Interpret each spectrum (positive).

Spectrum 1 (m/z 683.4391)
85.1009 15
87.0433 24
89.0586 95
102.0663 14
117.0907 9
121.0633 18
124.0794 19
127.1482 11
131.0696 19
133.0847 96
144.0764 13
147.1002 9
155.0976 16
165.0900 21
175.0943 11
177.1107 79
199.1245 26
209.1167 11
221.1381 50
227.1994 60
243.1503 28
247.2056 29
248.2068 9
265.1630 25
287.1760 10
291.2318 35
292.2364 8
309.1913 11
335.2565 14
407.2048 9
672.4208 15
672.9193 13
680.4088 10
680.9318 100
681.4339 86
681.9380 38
Small ions: 131.0696 C6H11O3+, 127.1482 C9H19+, 117.0907 C6H13O2+, 89.0586 C4H9O2+, 87.0433 C4H7O2+, 85.1009 C6H13+. No confident formula. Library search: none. It comes off at 6.2 min.

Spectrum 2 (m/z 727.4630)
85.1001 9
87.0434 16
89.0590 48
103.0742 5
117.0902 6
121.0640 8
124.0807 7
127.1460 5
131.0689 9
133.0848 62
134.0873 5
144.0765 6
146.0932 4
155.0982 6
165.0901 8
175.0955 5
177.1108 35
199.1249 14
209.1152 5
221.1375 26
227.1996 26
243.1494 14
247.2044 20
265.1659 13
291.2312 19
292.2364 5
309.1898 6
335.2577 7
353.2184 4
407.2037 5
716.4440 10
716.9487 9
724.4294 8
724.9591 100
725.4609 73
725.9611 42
Small ions: 89.0590 C4H9O2+, 87.0434 C4H7O2+, 85.1001 C6H13+. No confident formula. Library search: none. It comes off at 6.2 min.

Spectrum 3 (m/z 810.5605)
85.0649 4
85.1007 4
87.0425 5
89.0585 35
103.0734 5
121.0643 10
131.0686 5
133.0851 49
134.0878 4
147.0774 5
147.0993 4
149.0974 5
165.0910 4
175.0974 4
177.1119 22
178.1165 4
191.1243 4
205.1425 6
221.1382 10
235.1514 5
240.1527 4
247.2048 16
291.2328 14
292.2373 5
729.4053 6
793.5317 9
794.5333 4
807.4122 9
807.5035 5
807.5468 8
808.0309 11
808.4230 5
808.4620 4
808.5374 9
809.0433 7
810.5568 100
Tentatively CCCCCCCCCc1ccc(OCCOCCOCCOCCOCCOCCOCCOCCOCCOCCOCCOCCOCCO)cc1 (C41H76O14, [M+NH4]+). A better scan would help confirm this. It comes off at 6.3 min.
Chance of each structure for C41H76O14 [M+NH4]+: CCCCCCCCCc1ccc(OCCOCCOCCOCCOCCOCCOCCOCCOCCOCCOCCOCCOCCO)cc1 (0.61) | something else (0.39)
Peaks: 85.0649 = C5H9O+ | 85.1007 = C6H13+ | 87.0425 = C4H7O2+ | 89.0585 = C4H9O2+ | 121.0643 = C8H9O+ | 131.0686 = C6H11O3+ | 133.0851 = C6H13O3+ | 205.1425 = C10H21O4+ | 221.1382 = C10H21O5+ | 235.1514 = C11H23O5+ | 247.2048 = C17H27O+ | 810.5568 = C41H80NO14+ precursor

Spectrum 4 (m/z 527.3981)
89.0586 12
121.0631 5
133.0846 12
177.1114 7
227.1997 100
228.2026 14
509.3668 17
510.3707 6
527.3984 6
Tentative composition C26H56NO9+. The selected precursor is its M+1 isotope peak. It comes off at 6.3 min.

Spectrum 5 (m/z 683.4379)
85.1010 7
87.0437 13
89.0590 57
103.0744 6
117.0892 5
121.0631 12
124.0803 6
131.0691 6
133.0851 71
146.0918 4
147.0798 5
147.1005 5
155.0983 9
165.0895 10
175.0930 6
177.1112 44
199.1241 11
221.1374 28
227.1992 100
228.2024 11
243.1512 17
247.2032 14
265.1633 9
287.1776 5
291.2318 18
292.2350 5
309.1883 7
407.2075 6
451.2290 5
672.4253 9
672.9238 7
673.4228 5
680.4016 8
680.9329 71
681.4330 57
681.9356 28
Small ions: 89.0590 C4H9O2+, 87.0437 C4H7O2+, 85.1010 C6H13+. No confident formula. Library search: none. It comes off at 6.2 min.

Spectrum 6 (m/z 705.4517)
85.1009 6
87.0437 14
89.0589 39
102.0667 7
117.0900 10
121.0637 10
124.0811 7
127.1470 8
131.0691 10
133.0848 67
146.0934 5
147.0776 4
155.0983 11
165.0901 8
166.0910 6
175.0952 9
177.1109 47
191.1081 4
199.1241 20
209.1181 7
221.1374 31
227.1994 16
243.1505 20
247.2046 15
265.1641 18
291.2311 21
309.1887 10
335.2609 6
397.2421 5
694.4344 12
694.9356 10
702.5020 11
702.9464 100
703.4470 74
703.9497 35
Small ions: 127.1470 C9H19+, 89.0589 C4H9O2+, 87.0437 C4H7O2+, 85.1009 C6H13+. No confident formula. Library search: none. It comes off at 6.2 min.

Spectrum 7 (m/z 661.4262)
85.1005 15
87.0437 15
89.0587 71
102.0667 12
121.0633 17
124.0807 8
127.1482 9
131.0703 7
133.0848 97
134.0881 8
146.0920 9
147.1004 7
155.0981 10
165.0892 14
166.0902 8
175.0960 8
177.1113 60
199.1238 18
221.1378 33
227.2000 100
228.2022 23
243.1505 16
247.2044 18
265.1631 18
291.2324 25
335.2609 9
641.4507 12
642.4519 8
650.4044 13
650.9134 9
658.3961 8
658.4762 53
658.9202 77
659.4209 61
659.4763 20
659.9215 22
Small ions: 131.0703 C6H11O3+, 127.1482 C9H19+, 89.0587 C4H9O2+, 87.0437 C4H7O2+, 85.1005 C6H13+. No confident formula. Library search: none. It comes off at 6.2 min.

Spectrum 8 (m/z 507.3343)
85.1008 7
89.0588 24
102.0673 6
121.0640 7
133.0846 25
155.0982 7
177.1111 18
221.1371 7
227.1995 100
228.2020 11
Small ions: 89.0588 C4H9O2+, 85.1008 C6H13+. No confident formula. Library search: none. It comes off at 6.3 min.

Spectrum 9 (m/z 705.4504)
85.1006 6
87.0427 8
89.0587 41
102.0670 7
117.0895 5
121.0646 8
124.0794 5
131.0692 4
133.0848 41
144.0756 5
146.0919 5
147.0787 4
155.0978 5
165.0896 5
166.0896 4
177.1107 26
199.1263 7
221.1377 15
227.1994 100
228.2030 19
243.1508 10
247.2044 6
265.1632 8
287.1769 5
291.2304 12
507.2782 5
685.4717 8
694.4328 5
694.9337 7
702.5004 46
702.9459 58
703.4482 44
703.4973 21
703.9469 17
Small ions: 121.0646 C8H9O+, 89.0587 C4H9O2+, 87.0427 C4H7O2+, 85.1006 C6H13+. No confident formula. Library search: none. It comes off at 6.2 min.

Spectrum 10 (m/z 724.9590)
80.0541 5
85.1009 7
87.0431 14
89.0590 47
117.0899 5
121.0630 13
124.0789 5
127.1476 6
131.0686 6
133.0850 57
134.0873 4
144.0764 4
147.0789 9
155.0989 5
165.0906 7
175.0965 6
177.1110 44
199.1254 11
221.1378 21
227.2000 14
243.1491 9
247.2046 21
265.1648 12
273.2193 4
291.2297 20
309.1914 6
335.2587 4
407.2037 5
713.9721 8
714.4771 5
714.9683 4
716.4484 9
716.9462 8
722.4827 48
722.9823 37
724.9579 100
Small ions: 127.1476 C9H19+, 89.0590 C4H9O2+, 87.0431 C4H7O2+, 85.1009 C6H13+. No confident formula. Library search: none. It comes off at 6.2 min.

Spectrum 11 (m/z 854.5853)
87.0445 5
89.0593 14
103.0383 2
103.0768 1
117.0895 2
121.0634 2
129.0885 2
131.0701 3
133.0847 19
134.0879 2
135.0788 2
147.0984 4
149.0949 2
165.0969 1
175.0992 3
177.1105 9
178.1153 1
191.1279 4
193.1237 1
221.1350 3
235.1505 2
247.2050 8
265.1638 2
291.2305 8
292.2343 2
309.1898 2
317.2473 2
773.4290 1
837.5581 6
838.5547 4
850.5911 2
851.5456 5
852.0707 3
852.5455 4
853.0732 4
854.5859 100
Small ions: 131.0701 C6H11O3+, 103.0383 C4H7O3+, 89.0593 C4H9O2+, 87.0445 C4H7O2+. No confident formula. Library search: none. It comes off at 6.3 min.

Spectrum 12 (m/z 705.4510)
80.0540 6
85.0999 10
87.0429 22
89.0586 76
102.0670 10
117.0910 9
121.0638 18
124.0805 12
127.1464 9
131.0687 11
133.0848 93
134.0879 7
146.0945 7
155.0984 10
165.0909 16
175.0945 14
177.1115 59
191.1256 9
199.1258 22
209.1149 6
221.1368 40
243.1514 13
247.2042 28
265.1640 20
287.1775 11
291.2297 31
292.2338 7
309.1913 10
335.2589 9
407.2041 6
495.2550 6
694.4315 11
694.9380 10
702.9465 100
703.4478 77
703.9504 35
Small ions: 165.0909 C10H13O2+, 127.1464 C9H19+, 117.0910 C6H13O2+, 89.0586 C4H9O2+, 87.0429 C4H7O2+, 85.0999 C6H13+. No confident formula. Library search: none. It comes off at 6.2 min.

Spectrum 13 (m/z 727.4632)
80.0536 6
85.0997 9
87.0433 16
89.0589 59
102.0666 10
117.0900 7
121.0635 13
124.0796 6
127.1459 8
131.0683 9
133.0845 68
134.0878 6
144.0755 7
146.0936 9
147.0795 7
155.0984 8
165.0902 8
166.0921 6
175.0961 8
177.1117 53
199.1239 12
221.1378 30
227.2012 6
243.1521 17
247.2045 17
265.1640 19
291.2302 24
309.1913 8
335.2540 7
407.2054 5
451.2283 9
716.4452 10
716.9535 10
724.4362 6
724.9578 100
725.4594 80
Small ions: 89.0589 C4H9O2+, 87.0433 C4H7O2+, 85.0997 C6H13+. No confident formula. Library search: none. It comes off at 6.2 min.

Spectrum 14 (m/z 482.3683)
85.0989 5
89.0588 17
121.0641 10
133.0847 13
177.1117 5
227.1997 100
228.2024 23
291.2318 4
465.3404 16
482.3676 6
[M+NH4]+ of C24H48O8; probably CCCCCCCCCCCC(=O)OCCOCCOCCOCCOCCOCCO or a near isomer. Class: Fatty Acyls. It comes off at 6.3 min.
Chance of each structure for C24H48O8 [M+NH4]+: CCCCCCCCCCCC(=O)OCCOCCOCCOCCOCCOCCO (0.74) | something else (0.26)
Peaks: 89.0588 = C4H9O2+ | 121.0641 = C8H9O+ | 133.0847 = C6H13O3+ | 227.1997 = C14H27O2+ | 465.3404 = C24H49O8+ (NH3 lost) | 482.3676 = C24H52NO8+ precursor

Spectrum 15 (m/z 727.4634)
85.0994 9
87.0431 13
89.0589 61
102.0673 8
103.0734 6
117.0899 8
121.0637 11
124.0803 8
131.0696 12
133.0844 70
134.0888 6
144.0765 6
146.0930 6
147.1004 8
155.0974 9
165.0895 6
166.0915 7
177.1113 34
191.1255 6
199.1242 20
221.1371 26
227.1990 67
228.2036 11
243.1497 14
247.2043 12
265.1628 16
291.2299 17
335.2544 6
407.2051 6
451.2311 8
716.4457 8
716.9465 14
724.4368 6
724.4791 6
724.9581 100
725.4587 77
Small ions: 89.0589 C4H9O2+, 87.0431 C4H7O2+. No confident formula. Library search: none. It comes off at 6.2 min.

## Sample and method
Organism or sample type: Homo sapiens
Mass spectrometer: maXis
Study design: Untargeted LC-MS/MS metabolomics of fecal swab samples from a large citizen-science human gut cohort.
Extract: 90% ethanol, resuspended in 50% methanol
Material: feces
Data set: AmericanGut3K dataset
